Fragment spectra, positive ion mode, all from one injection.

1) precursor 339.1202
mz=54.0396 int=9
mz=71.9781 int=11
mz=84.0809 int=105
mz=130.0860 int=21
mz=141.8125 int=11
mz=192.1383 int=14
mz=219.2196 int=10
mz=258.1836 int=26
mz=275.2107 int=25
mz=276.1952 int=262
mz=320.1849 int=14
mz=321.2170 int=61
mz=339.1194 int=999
Small ions: 130.0860 C6H12NO2+, 84.0809 C5H10N+. Commonly read as 84.0809 (lysine or pipecolate immonium), though other structures fit. Formula: undetermined. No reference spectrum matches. Retention time: 3.3 min.

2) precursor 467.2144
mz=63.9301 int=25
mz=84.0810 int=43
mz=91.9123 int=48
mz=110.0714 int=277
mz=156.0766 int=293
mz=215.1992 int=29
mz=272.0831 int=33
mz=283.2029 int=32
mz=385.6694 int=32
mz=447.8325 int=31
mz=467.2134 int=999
Composition C24H32N2NaO6+; not identified further. This ion alone may not settle the call. Retention time: 3.4 min.

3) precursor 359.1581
mz=84.0810 int=69 "C5H10N+"
mz=86.0965 int=192 "C5H12N+"
mz=117.1041 int=38
mz=118.0865 int=43 "C5H12NO2+"
mz=162.8371 int=36
mz=199.1810 int=176
mz=204.0630 int=501 "C9H11NNaO3+ loss of C8H13NO2"
mz=206.0432 int=147
mz=329.3860 int=37
mz=359.1568 int=999 "precursor"
Tentative composition C17H24N2NaO5+. This scan alone may not settle the call. Confidence 0.78. Retention time: 3.2 min.

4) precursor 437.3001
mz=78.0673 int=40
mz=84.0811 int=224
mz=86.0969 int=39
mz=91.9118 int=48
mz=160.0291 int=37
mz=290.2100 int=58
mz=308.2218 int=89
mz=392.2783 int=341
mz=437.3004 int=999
Mass differences fit CH3NO to 392.2783. Formula candidates: C24H41N2O5+ (75% of fragment height). If right, neutral C24H40N2O5, [M+H]+. Assuming C24H41N2O5+: assigned ions: 392.2783 C23H38NO4+, 308.2218 C18H30NO3+, 290.2100 C18H28NO2+, 86.0969 C5H12N+, 84.0811 C5H10N+. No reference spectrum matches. Retention time: 3.1 min.

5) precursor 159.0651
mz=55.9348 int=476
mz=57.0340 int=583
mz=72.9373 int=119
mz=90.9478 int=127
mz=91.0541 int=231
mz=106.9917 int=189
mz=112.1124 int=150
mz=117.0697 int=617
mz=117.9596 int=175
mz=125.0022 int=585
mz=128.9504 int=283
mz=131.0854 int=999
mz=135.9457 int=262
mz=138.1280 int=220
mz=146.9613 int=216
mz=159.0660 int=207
Tentative composition C7H11O4+. This scan alone may not settle the call. Retention time: 3.1 min.

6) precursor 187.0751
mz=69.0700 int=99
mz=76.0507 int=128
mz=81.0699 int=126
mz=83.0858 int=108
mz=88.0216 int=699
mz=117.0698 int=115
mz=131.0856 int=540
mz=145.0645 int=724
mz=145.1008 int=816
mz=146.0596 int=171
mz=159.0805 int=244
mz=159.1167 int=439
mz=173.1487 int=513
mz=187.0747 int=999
Tentative composition C12H11O2+. Retention time: 3.3 min.

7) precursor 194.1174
mz=58.0655 int=158 "C3H8N+ loss of C8H8O2"
mz=81.0336 int=22
mz=91.9124 int=25
mz=107.0490 int=57 "C7H7O+ loss of C4H9NO"
mz=133.1007 int=19
mz=135.0437 int=581 "C8H7O2+ loss of C3H9N"
mz=136.0470 int=21
mz=194.1171 int=999 "precursor"
Tentatively (4-carboxyphenyl)methyl-trimethylazanium, C[N+](C)(C)Cc1ccc(C(=O)O)cc1 or a related isomer (C11H16NO2, [M]+). Confidence 0.52. Retention time: 3.2 min.
Possible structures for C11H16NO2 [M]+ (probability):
- 49% (4-carboxyphenyl)methyl-trimethylazanium, C[N+](C)(C)Cc1ccc(C(=O)O)cc1
- 6% (3-carboxyphenyl)methyl-trimethylazanium, C[N+](C)(C)Cc1cccc(C(=O)O)c1
- 45% something else

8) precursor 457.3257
mz=71.0860 int=61 "C5H11+"
mz=72.0812 int=57 "C4H10N+"
mz=84.0808 int=304 "C5H10N+"
mz=86.0964 int=321 "C5H12N+"
mz=99.0806 int=140 "C6H11O+"
mz=128.0708 int=177 "C6H10NO2+"
mz=130.0861 int=301 "C6H12NO2+"
mz=147.1139 int=86
mz=151.1114 int=72 "C10H15O+"
mz=155.1069 int=135 "C9H15O2+"
mz=165.1280 int=80 "C11H17O+"
mz=173.1176 int=73 "C9H17O3+"
mz=185.1651 int=72 "C10H21N2O+"
mz=213.1604 int=82 "C11H21N2O2+"
mz=245.1875 int=54
mz=275.1997 int=130
mz=293.2100 int=999 "C18H29O3+ loss of C6H16N2O3"
mz=311.2203 int=329 "C18H31O4+ loss of C6H14N2O2"
Tentative composition C24H45N2O6+. This scan alone may not settle the call. Confidence 0.81. Retention time: 3.4 min.

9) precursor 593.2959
mz=138.8904 int=32
mz=140.0705 int=290 "C7H10NO2+"
mz=148.0754 int=270 "C9H10NO+"
mz=164.0706 int=403 "C9H10NO2+"
mz=166.0863 int=460 "C9H12NO2+"
mz=248.8644 int=33
mz=261.1240 int=53 "C14H17N2O3+"
mz=287.1383 int=264 "C16H19N2O3+"
mz=307.1651 int=85 "C16H23N2O4+"
mz=311.1385 int=778 "C18H19N2O3+"
mz=312.1462 int=162 "C18H20N2O3+•"
mz=313.1527 int=236 "C15H23NO6+•"
mz=360.1943 int=39
mz=397.0148 int=34
mz=418.7771 int=45
mz=452.1546 int=40
mz=452.2173 int=999 "C25H30N3O5+ loss of C7H11NO2"
mz=453.2188 int=200
Ion C32H41N4O7+, likely [M+H]+ of C32H40N4O7; structure open. Confidence 0.88. Retention time: 3.2 min.

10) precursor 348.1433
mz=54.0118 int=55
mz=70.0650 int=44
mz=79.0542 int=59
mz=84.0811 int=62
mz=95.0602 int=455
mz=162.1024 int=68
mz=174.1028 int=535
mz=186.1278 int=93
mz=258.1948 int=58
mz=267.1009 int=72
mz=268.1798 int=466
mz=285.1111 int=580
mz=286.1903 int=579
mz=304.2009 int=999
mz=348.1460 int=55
Composition C18H22NO6+; not identified further. This scan alone may not settle the call. Much of the strong signal is not assigned to this ion. Retention time: 3.3 min.

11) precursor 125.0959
mz=55.0183 int=74 "C3H3O+ loss of C5H10"
mz=55.0546 int=407 "C4H7+ loss of C4H6O"
mz=56.9652 int=79
mz=67.0544 int=92 "C5H7+ loss of C3H6O"
mz=69.0336 int=54 "C4H5O+ loss of C4H8"
mz=69.0701 int=110 "C5H9+ loss of C3H4O"
mz=71.9521 int=90
mz=79.0543 int=126 "C6H7+ loss of C2H6O"
mz=81.0699 int=235 "C6H9+ loss of C2H4O"
mz=83.0491 int=79 "C5H7O+ loss of C3H6"
mz=83.0856 int=44 "C6H11+ loss of C2H2O"
mz=84.0443 int=30
mz=84.9597 int=999
mz=97.1011 int=210 "C7H13+ loss of CO"
mz=102.9702 int=152
mz=107.0855 int=121 "C8H11+ loss of H2O"
mz=120.9805 int=40
mz=125.0959 int=600 "precursor"
Ion C8H13O+, likely [M+H]+ of C8H12O; structure open. Confidence 0.75. Retention time: 3.3 min.
Possible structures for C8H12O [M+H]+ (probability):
- 4% 3,5-Dimethyl-2-cyclohexen-1-one, CC1=CC(=O)CC(C)C1
- 4% 3,4-dimethylcyclohex-2-en-1-one, CC1=CC(=O)CCC1C
- 4% 2,5-dimethylcyclohex-2-en-1-one, CC1=CCC(C)CC1=O
- 88% something else

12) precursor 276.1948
mz=67.0544 int=57 "C5H7+"
mz=108.0239 int=61
mz=166.0385 int=64
mz=176.1430 int=276 "C12H18N+ loss of C5H8O2"
mz=197.0801 int=71
mz=276.1951 int=999 "precursor"
Ion C17H26NO2+, likely [M+H]+ of C17H25NO2; structure open. Confidence 0.90. Retention time: 3.2 min.

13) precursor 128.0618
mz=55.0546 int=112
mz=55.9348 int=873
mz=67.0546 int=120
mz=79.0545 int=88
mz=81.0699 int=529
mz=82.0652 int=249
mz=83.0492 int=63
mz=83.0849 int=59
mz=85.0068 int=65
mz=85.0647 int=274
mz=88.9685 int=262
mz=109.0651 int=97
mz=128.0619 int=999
Small ions: 79.0545 C6H7+, 67.0546 C5H7+. Formula: undetermined. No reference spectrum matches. Retention time: 3.4 min.

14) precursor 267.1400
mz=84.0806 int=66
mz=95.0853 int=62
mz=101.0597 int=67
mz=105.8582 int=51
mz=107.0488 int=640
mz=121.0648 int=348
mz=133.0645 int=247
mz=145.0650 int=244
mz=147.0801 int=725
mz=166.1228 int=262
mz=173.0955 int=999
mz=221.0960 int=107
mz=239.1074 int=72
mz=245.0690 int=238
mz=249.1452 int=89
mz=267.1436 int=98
Small ions: 121.0648 C8H9O+, 107.0488 C7H7O+, 101.0597 C5H9O2+, 95.0853 C7H11+. Formula candidates: C15H23O2S+ (67% of fragment height). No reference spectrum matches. Retention time: 3.2 min.

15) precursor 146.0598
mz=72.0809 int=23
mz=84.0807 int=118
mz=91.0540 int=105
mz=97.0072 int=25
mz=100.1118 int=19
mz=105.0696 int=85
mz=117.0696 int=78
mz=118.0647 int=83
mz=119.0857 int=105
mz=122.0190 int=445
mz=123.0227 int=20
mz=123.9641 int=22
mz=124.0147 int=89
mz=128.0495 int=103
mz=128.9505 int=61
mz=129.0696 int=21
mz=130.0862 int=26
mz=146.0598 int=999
Composition C9H8NO+; not identified further. Retention time: 3.2 min.

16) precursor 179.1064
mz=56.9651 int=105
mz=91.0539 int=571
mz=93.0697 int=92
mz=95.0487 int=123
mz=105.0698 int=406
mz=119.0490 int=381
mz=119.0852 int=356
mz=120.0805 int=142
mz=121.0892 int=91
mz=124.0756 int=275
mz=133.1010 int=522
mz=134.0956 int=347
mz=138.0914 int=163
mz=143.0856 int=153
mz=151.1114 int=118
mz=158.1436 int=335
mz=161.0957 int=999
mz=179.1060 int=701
Mass differences fit H2O to 161.0957, 2 H2O to 143.0856, CH2O2 to 133.1010, C2H4O2 to 119.0852. Formula candidates: C11H15O2+ (59% of fragment height). Assuming C11H15O2+: peaks explained: 161.0957 C11H13O+, 151.1114 C10H15O+, 143.0856 C11H11+, 133.1010 C10H13+, 119.0852 C9H11+, 119.0490 C8H7O+, 105.0698 C8H9+, 95.0487 C6H7O+, 93.0697 C7H9+, 91.0539 C7H7+. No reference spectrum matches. Retention time: 3.2 min.

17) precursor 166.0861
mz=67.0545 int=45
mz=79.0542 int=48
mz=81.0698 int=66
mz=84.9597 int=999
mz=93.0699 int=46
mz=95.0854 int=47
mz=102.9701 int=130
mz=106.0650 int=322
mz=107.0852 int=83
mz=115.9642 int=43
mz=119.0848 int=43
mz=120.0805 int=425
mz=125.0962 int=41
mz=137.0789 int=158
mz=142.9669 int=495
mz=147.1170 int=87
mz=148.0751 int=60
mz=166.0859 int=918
Ion C9H12NO2+, likely [M+H]+ of C9H11NO2; structure open. Retention time: 3.1 min.

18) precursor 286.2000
mz=84.0806 int=66 "C5H10N+"
mz=87.0665 int=51
mz=91.0534 int=57 "C7H7+ loss of C8H21NO4"
mz=108.0875 int=62
mz=130.0648 int=999 "C9H8N+ loss of C6H20O4"
mz=133.1006 int=75 "C10H13+ loss of C5H15NO4"
mz=240.1949 int=642 "C14H26NO2+ loss of CH2O2"
mz=241.1983 int=75
mz=286.1989 int=243 "precursor"
Composition C15H28NO4+; not identified further. This scan alone may not settle the call. Confidence 0.91. Retention time: 3.2 min.

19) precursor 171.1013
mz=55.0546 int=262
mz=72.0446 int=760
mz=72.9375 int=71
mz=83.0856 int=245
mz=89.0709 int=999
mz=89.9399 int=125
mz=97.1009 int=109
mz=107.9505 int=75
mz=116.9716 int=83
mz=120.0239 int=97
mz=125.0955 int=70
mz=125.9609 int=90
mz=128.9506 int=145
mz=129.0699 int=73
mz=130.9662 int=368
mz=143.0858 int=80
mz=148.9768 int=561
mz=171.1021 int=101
Composition C9H15O3+; not identified further. Much of the strong signal is not assigned to this ion. Retention time: 3.3 min.

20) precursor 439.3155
mz=56.9345 int=16
mz=84.0808 int=242 "C5H10N+"
mz=86.0964 int=22 "C5H12N+"
mz=110.0710 int=21
mz=130.0860 int=93 "C6H12NO2+"
mz=131.9471 int=17
mz=138.1275 int=20 "C9H16N+"
mz=292.2248 int=221
mz=310.2366 int=419 "C18H32NO3+ loss of C6H11NO2"
mz=311.2359 int=20 "C22H31O+ loss of C2H12N2O4"
mz=394.2956 int=194 "C23H40NO4+ loss of CH3NO"
mz=439.3166 int=999 "precursor"
Tentative composition C24H43N2O5+. This scan alone may not settle the call. Confidence 0.70. Retention time: 3.4 min.

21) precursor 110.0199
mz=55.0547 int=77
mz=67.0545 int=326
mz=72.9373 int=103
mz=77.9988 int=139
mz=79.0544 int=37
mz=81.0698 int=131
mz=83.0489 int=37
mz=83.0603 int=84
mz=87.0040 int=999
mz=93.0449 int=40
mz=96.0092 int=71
Likely magnesium adduct ion: MgC2H4N3O+. This scan alone may not settle the call. Confidence 0.90. Retention time: 3.3 min.

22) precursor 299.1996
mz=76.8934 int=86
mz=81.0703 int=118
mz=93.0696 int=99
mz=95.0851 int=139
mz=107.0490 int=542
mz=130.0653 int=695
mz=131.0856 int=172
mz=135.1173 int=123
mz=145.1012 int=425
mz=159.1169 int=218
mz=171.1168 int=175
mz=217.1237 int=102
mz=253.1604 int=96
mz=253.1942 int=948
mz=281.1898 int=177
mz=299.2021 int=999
Mass differences fit H2O to 281.1898, CH2O2 to 253.1942. Small ions: 171.1168 C13H15+, 159.1169 C12H15+, 145.1012 C11H13+, 135.1173 C10H15+, 131.0856 C10H11+, 107.0490 C7H7O+, 95.0851 C7H11+, 93.0696 C7H9+, 81.0703 C6H9+. Formula: undetermined. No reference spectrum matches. Retention time: 3.5 min.

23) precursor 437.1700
mz=52.0093 int=42
mz=72.0809 int=689 "C4H10N+"
mz=103.0087 int=43
mz=182.2325 int=47
mz=201.1304 int=49
mz=241.1002 int=51 "C19H13+ loss of C5H12N2O6"
mz=349.0718 int=52
mz=378.0962 int=999 "C21H16NO6+ loss of C3H9N"
mz=379.1021 int=83
mz=420.1427 int=738 "C24H22NO6+ loss of NH3"
mz=437.1680 int=328 "precursor"
Tentative composition C24H25N2O6+. Confidence 0.82. Retention time: 3.4 min.

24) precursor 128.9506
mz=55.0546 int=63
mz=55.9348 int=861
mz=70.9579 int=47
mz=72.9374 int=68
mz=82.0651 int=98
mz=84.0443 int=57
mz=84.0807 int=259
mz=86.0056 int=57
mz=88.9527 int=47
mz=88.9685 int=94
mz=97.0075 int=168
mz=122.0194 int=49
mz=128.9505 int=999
Reads as inorganic or metal-containing ion. Confidence 0.80. Retention time: 3.3 min.

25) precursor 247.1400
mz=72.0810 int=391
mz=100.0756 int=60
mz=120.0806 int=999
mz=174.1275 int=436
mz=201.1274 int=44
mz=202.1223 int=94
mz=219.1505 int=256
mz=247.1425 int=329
Small ions: 174.1275 C12H16N+, 120.0806 C8H10N+, 100.0756 C5H10NO+, 72.0810 C4H10N+. Commonly read as 120.0806 (phenylalanine immonium), though other structures fit. Formula: undetermined. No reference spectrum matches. Retention time: 3.3 min.

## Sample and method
Source: Mus musculus
MS platform: Q Exactive
This injection: time: pre sleep deprivation; strain: C57BL/6N; material: stool; treatment: BBS (control); sleep: ad libitum; latitude and longitude as deposited: 42.06 N, 87.67 W; method: C18 reverse phase, positive mode, Q Exactive; extract: methanol-water (1:1)
Dataset: ONR Primary - Stool
Keywords: sleep, GNPS, ONR, Stool, Metabolomics
